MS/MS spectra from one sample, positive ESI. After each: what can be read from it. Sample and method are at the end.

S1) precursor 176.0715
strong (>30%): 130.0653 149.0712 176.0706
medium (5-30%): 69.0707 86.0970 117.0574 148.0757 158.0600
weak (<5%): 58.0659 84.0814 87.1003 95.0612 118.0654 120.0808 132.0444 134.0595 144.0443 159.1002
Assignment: Neutral losses: CH2O2 to 130.0653. Small ions: 130.0653 C9H8N+, 120.0808 C8H10N+, 118.0654 C8H8N+. Commonly read as 130.0653 (indole methylene), though other structures fit. tR 6.0 min.

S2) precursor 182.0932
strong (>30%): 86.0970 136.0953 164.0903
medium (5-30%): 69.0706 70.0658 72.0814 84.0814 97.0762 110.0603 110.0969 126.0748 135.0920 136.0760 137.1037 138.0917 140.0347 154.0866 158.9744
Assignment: Small ions: 110.0603 C6H8NO+, 97.0762 C5H9N2+, 86.0970 C5H12N+. Commonly read as 86.0970 (leucine or isoleucine immonium), though other structures fit. tR 6.0 min.

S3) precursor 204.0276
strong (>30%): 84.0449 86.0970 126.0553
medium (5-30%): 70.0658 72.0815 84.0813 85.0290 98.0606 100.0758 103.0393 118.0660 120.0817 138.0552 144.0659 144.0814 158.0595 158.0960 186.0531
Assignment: Small ions: 85.0290 C4H5O2+, 84.0449 C4H6NO+. Commonly read as 84.0449 (glutamate or glutamine fragment), though other structures fit. tR 6.0 min.

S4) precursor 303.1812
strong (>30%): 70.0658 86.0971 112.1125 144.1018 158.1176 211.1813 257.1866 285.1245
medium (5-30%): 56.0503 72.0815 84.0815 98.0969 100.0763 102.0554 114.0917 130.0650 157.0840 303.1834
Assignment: Small ions: 112.1125 C7H14N+, 86.0971 C5H12N+, 70.0658 C4H8N+. Commonly read as 86.0971 (leucine or isoleucine immonium), 70.0658 (proline immonium), though other structures fit. Candidate ion formulas, none certain: C16H23N4O2+, score 0.36. tR 6.0 min.

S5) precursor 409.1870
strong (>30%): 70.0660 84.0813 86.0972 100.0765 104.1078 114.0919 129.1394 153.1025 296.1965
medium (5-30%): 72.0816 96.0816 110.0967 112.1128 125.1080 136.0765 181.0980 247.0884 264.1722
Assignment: Small ions: 153.1025 C8H13N2O+, 114.0919 C6H12NO+, 84.0813 C5H10N+. Commonly read as 84.0813 (lysine or pipecolate immonium), though other structures fit. tR 6.0 min.

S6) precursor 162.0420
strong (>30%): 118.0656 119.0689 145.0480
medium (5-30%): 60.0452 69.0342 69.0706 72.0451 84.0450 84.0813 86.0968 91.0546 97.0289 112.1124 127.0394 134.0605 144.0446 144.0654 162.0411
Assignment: Small ions: 97.0289 C5H5O2+, 84.0450 C4H6NO+, 69.0342 C4H5O+. tR 6.0 min.

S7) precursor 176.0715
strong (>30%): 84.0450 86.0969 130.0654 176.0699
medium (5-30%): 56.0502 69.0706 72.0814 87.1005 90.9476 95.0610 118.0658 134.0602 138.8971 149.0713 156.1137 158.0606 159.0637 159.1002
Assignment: Neutral losses: H2O to 158.0606, C2H2O to 134.0602, CH2O2 to 130.0654. Small ions: 130.0654 C9H8N+, 84.0450 C4H6NO+, 56.0502 C3H6N+. Commonly read as 130.0654 (indole methylene), 84.0450 (glutamate or glutamine fragment), though other structures fit. tR 6.0 min.

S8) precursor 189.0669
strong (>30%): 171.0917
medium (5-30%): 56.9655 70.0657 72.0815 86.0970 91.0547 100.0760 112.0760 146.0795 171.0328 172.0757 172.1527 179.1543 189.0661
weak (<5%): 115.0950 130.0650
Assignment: Small ions: 112.0760 C6H10NO+, 91.0547 C7H7+. tR 6.0 min.

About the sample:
Source: Caenorhabditis elegans
Instrument: Q Exactive HF
Preparation in this study: Methanol extraction of lyophilized worm pellets or spent medium; Vanquish UHPLC, Hypersil GOLD C18, water-acetonitrile with 0.1% formic acid; Q Exactive HF, positive mode, MS2 acquisition.
Run details: genotype: wild type (N2); material: spent medium (exo-metabolome); method: MS2 acquisition: prm
Data set: Modular metabolite assembly in C. elegans depends on carboxylesterases and formation of lysosome-related organelles
